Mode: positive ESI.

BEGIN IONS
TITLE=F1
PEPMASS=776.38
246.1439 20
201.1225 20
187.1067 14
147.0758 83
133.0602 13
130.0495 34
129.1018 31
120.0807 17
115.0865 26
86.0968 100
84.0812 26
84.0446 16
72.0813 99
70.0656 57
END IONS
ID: By mass alone: 130.0495 C5H8NO3+, 120.0807 C8H10N+, 115.0865 C5H11N2O+, 86.0968 C5H12N+, 84.0812 C5H10N+, 84.0446 C4H6NO+, 72.0813 C4H10N+, 70.0656 C4H8N+. Possible markers: 120.0807 (phenylalanine immonium), 86.0968 (leucine or isoleucine immonium), 84.0812 (lysine or pipecolate immonium). Retention time: 528 s.

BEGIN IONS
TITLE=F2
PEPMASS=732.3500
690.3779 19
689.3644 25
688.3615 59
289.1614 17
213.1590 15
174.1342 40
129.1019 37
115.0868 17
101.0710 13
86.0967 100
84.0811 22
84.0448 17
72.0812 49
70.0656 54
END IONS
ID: By mass alone: 115.0868 C5H11N2O+, 101.0710 C4H9N2O+, 86.0967 C5H12N+, 84.0811 C5H10N+, 84.0448 C4H6NO+, 72.0812 C4H10N+, 70.0656 C4H8N+. Possible markers: 86.0967 (leucine or isoleucine immonium), 84.0811 (lysine or pipecolate immonium), 84.0448 (glutamate or glutamine fragment). Retention time: 528 s.

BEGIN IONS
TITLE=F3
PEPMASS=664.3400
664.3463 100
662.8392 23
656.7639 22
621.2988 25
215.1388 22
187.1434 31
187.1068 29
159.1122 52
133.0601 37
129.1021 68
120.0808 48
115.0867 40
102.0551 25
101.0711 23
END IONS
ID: By mass alone: 120.0808 C8H10N+, 115.0867 C5H11N2O+, 102.0551 C4H8NO2+, 101.0711 C4H9N2O+. Possible markers: 120.0808 (phenylalanine immonium). Retention time: 529 s.

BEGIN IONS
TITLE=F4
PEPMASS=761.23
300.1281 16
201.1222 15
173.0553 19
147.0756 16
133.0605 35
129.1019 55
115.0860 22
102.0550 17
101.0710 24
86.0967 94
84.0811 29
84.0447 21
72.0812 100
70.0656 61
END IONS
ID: By mass alone: 173.0553 C6H9N2O4+, 102.0550 C4H8NO2+, 101.0710 C4H9N2O+, 86.0967 C5H12N+, 84.0811 C5H10N+, 84.0447 C4H6NO+, 72.0812 C4H10N+, 70.0656 C4H8N+. Possible markers: 86.0967 (leucine or isoleucine immonium), 84.0811 (lysine or pipecolate immonium), 84.0447 (glutamate or glutamine fragment). Retention time: 530 s.

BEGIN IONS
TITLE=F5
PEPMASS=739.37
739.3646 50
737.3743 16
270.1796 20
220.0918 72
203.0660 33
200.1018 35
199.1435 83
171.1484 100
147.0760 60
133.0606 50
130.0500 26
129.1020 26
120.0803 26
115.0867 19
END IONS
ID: By mass alone: 130.0500 C5H8NO3+, 115.0867 C5H11N2O+. Retention time: 530 s.

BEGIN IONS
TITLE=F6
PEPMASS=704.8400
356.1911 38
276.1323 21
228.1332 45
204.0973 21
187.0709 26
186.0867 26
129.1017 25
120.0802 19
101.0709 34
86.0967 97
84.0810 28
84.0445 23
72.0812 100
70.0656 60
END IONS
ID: By mass alone: 101.0709 C4H9N2O+, 86.0967 C5H12N+, 84.0810 C5H10N+, 84.0445 C4H6NO+, 72.0812 C4H10N+, 70.0656 C4H8N+. Possible markers: 86.0967 (leucine or isoleucine immonium), 84.0810 (lysine or pipecolate immonium), 84.0445 (glutamate or glutamine fragment). Retention time: 530 s.

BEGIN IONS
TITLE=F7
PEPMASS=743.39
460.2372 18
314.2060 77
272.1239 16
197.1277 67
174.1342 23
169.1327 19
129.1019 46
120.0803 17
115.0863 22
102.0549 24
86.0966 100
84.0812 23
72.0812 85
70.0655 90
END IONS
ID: By mass alone: 120.0803 C8H10N+, 115.0863 C5H11N2O+, 102.0549 C4H8NO2+, 86.0966 C5H12N+, 84.0812 C5H10N+, 72.0812 C4H10N+, 70.0655 C4H8N+. Possible markers: 120.0803 (phenylalanine immonium), 86.0966 (leucine or isoleucine immonium), 84.0812 (lysine or pipecolate immonium). Retention time: 531 s.

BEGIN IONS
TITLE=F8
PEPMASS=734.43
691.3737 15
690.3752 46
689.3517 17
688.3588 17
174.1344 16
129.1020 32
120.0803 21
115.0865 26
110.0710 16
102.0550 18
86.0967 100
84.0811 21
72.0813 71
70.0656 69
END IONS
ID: By mass alone: 115.0865 C5H11N2O+, 110.0710 C5H8N3+, 102.0550 C4H8NO2+, 86.0967 C5H12N+, 84.0811 C5H10N+, 72.0813 C4H10N+, 70.0656 C4H8N+. Possible markers: 110.0710 (histidine immonium), 86.0967 (leucine or isoleucine immonium), 84.0811 (lysine or pipecolate immonium). Retention time: 531 s.

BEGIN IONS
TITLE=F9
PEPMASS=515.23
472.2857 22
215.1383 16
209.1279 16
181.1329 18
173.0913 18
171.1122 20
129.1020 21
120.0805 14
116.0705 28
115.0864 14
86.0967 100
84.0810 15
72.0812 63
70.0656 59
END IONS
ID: By mass alone: 120.0805 C8H10N+, 116.0705 C5H10NO2+, 115.0864 C5H11N2O+, 86.0967 C5H12N+, 84.0810 C5H10N+, 72.0812 C4H10N+, 70.0656 C4H8N+. Possible markers: 86.0967 (leucine or isoleucine immonium), 84.0810 (lysine or pipecolate immonium), 70.0656 (proline immonium). Retention time: 532 s.

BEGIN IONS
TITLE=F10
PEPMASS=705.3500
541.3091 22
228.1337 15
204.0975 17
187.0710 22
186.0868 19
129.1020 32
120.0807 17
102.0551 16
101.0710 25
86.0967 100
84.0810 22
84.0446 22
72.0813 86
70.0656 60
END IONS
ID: By mass alone: 120.0807 C8H10N+, 102.0551 C4H8NO2+, 101.0710 C4H9N2O+, 86.0967 C5H12N+, 84.0810 C5H10N+, 84.0446 C4H6NO+, 72.0813 C4H10N+, 70.0656 C4H8N+. Possible markers: 120.0807 (phenylalanine immonium), 86.0967 (leucine or isoleucine immonium), 84.0810 (lysine or pipecolate immonium). Retention time: 533 s.

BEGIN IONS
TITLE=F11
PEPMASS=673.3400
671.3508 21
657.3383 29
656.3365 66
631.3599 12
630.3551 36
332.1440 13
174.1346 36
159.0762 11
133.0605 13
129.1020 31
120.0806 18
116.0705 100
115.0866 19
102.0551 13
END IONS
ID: By mass alone: 159.0762 C6H11N2O3+, 120.0806 C8H10N+, 116.0705 C5H10NO2+, 115.0866 C5H11N2O+, 102.0551 C4H8NO2+. Possible markers: 120.0806 (phenylalanine immonium). Retention time: 533 s.

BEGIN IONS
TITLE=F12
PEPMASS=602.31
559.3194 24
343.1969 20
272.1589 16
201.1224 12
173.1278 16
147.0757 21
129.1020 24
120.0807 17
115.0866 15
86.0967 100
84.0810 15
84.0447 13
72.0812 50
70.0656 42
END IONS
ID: By mass alone: 120.0807 C8H10N+, 115.0866 C5H11N2O+, 86.0967 C5H12N+, 84.0810 C5H10N+, 84.0447 C4H6NO+, 72.0812 C4H10N+, 70.0656 C4H8N+. Possible markers: 120.0807 (phenylalanine immonium), 86.0967 (leucine or isoleucine immonium), 70.0656 (proline immonium). Retention time: 533 s.

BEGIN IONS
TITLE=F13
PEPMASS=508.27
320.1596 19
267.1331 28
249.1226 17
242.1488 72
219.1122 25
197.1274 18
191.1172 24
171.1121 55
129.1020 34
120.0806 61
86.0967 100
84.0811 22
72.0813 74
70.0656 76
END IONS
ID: By mass alone: 120.0806 C8H10N+, 86.0967 C5H12N+, 84.0811 C5H10N+, 72.0813 C4H10N+, 70.0656 C4H8N+. Possible markers: 120.0806 (phenylalanine immonium), 86.0967 (leucine or isoleucine immonium), 84.0811 (lysine or pipecolate immonium). Retention time: 533 s.

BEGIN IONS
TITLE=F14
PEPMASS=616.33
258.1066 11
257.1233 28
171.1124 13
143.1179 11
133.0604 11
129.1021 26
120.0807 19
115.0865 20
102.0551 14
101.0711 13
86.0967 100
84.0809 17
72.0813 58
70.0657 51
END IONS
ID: By mass alone: 120.0807 C8H10N+, 115.0865 C5H11N2O+, 102.0551 C4H8NO2+, 101.0711 C4H9N2O+, 86.0967 C5H12N+, 84.0809 C5H10N+, 72.0813 C4H10N+, 70.0657 C4H8N+. Possible markers: 120.0807 (phenylalanine immonium), 86.0967 (leucine or isoleucine immonium), 84.0809 (lysine or pipecolate immonium). Retention time: 534 s.

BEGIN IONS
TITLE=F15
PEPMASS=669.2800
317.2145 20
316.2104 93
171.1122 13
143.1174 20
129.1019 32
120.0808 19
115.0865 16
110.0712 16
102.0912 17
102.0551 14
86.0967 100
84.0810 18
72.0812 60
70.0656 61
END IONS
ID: By mass alone: 120.0808 C8H10N+, 115.0865 C5H11N2O+, 110.0712 C5H8N3+, 102.0551 C4H8NO2+, 86.0967 C5H12N+, 84.0810 C5H10N+, 72.0812 C4H10N+, 70.0656 C4H8N+. Possible markers: 120.0808 (phenylalanine immonium), 110.0712 (histidine immonium), 86.0967 (leucine or isoleucine immonium). Retention time: 534 s.

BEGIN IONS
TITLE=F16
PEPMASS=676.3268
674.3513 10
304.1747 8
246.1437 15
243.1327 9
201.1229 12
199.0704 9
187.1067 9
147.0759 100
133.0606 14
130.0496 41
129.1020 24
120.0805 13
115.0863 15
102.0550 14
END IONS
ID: By mass alone: 130.0496 C5H8NO3+, 120.0805 C8H10N+, 115.0863 C5H11N2O+, 102.0550 C4H8NO2+. Retention time: 535 s.

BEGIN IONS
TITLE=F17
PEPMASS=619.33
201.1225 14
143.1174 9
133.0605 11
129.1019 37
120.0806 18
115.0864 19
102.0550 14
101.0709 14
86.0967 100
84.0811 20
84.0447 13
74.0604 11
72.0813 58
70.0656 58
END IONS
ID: By mass alone: 120.0806 C8H10N+, 115.0864 C5H11N2O+, 102.0550 C4H8NO2+, 101.0709 C4H9N2O+, 86.0967 C5H12N+, 84.0811 C5H10N+, 72.0813 C4H10N+, 70.0656 C4H8N+. Possible markers: 120.0806 (phenylalanine immonium), 86.0967 (leucine or isoleucine immonium), 84.0811 (lysine or pipecolate immonium). Retention time: 536 s.

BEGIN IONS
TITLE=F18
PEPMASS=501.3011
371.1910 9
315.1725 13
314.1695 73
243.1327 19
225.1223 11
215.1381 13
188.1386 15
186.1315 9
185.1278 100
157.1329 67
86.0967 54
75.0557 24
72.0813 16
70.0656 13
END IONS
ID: By mass alone: 86.0967 C5H12N+, 75.0557 C2H7N2O+, 72.0813 C4H10N+, 70.0656 C4H8N+. Possible markers: 86.0967 (leucine or isoleucine immonium). Retention time: 536 s.

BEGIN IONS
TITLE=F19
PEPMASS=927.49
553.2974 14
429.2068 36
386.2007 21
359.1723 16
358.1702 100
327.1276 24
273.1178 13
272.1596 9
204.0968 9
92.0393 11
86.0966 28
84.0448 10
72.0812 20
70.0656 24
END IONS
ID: By mass alone: 86.0966 C5H12N+, 84.0448 C4H6NO+, 72.0812 C4H10N+, 70.0656 C4H8N+. Possible markers: 86.0966 (leucine or isoleucine immonium), 70.0656 (proline immonium). Retention time: 536 s.

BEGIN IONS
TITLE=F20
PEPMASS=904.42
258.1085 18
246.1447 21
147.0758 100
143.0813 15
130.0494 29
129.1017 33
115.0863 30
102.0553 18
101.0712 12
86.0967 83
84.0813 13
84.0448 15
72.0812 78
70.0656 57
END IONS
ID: By mass alone: 143.0813 C6H11N2O2+, 115.0863 C5H11N2O+, 102.0553 C4H8NO2+, 86.0967 C5H12N+, 84.0813 C5H10N+, 84.0448 C4H6NO+, 72.0812 C4H10N+, 70.0656 C4H8N+. Possible markers: 86.0967 (leucine or isoleucine immonium), 70.0656 (proline immonium). Retention time: 537 s.

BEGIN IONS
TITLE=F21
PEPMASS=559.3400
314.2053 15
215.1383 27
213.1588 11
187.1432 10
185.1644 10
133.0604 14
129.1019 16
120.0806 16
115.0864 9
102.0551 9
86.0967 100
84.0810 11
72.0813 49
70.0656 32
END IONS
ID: By mass alone: 120.0806 C8H10N+, 115.0864 C5H11N2O+, 102.0551 C4H8NO2+, 86.0967 C5H12N+, 84.0810 C5H10N+, 72.0813 C4H10N+, 70.0656 C4H8N+. Possible markers: 120.0806 (phenylalanine immonium), 86.0967 (leucine or isoleucine immonium), 70.0656 (proline immonium). Retention time: 537 s.

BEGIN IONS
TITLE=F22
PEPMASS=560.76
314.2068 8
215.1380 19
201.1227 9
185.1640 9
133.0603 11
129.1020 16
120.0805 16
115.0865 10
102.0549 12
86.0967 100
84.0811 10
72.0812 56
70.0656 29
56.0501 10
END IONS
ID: By mass alone: 120.0805 C8H10N+, 115.0865 C5H11N2O+, 102.0549 C4H8NO2+, 86.0967 C5H12N+, 84.0811 C5H10N+, 72.0812 C4H10N+, 70.0656 C4H8N+, 56.0501 C3H6N+. Possible markers: 120.0805 (phenylalanine immonium), 86.0967 (leucine or isoleucine immonium), 70.0656 (proline immonium). Retention time: 538 s.

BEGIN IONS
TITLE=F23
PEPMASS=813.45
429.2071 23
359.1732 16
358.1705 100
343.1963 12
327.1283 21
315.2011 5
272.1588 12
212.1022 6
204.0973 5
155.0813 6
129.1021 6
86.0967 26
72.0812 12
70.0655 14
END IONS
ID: By mass alone: 86.0967 C5H12N+, 72.0812 C4H10N+, 70.0655 C4H8N+. Possible markers: 86.0967 (leucine or isoleucine immonium). Retention time: 539 s.

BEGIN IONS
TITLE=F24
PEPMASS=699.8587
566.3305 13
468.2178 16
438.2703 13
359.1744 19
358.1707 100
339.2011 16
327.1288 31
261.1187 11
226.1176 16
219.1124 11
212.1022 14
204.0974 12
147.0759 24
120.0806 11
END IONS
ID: By mass alone: 120.0806 C8H10N+. Retention time: 540 s.

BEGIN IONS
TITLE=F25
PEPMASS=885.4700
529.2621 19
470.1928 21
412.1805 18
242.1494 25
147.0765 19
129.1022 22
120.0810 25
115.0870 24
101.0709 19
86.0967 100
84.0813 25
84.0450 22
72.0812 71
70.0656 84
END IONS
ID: By mass alone: 147.0765 C5H11N2O3+, 120.0810 C8H10N+, 115.0870 C5H11N2O+, 86.0967 C5H12N+, 84.0813 C5H10N+, 84.0450 C4H6NO+, 72.0812 C4H10N+, 70.0656 C4H8N+. Possible markers: 120.0810 (phenylalanine immonium), 86.0967 (leucine or isoleucine immonium), 84.0813 (lysine or pipecolate immonium). Retention time: 540 s.

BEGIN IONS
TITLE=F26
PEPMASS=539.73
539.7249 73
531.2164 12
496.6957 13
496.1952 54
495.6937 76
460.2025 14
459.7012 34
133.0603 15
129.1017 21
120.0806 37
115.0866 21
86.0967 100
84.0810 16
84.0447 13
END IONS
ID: By mass alone: 120.0806 C8H10N+, 115.0866 C5H11N2O+, 86.0967 C5H12N+, 84.0810 C5H10N+, 84.0447 C4H6NO+. Possible markers: 120.0806 (phenylalanine immonium), 86.0967 (leucine or isoleucine immonium), 84.0810 (lysine or pipecolate immonium). Retention time: 541 s.

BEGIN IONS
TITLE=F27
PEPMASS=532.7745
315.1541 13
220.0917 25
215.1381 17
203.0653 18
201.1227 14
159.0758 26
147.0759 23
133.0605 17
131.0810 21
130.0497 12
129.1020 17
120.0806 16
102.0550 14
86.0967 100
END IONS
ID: By mass alone: 130.0497 C5H8NO3+, 120.0806 C8H10N+, 102.0550 C4H8NO2+, 86.0967 C5H12N+. Possible markers: 120.0806 (phenylalanine immonium), 86.0967 (leucine or isoleucine immonium). Retention time: 541 s.

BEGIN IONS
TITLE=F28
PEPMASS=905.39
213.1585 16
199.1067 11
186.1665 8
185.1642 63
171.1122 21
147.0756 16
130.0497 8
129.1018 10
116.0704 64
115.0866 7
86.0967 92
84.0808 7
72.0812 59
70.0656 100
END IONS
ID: By mass alone: 130.0497 C5H8NO3+, 116.0704 C5H10NO2+, 115.0866 C5H11N2O+, 86.0967 C5H12N+, 84.0808 C5H10N+, 72.0812 C4H10N+, 70.0656 C4H8N+. Possible markers: 86.0967 (leucine or isoleucine immonium), 70.0656 (proline immonium). Retention time: 542 s.

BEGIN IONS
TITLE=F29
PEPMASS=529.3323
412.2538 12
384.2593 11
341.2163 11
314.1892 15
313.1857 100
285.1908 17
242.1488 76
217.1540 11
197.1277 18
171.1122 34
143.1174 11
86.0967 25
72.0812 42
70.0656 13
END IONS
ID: By mass alone: 86.0967 C5H12N+, 72.0812 C4H10N+, 70.0656 C4H8N+. Possible markers: 86.0967 (leucine or isoleucine immonium). Retention time: 542 s.

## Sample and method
Organism: Nostoc punctiforme
Mass spectrometer: Q Exactive
Preparation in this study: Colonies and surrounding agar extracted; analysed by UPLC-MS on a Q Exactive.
Extract: agar surrounding colonies
Genotype: pks2 knockout
Strain: ATCC 29133 (PCC 73102)
Title: Nostoc punctiforme ATCC 29133
Accession: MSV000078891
